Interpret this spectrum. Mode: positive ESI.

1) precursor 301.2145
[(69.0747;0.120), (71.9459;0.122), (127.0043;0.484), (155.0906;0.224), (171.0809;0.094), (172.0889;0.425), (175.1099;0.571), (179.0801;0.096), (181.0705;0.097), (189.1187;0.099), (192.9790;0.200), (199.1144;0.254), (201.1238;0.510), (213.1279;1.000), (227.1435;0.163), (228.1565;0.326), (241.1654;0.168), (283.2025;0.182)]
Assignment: Best ion formula, uncertain: C20H29O2+. Eluted at 1621 s.

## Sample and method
Source given for the study: vinegar
MS platform: Agilent 5977B,  TripleTOF5600
Sample: material: commercial vinegar
Data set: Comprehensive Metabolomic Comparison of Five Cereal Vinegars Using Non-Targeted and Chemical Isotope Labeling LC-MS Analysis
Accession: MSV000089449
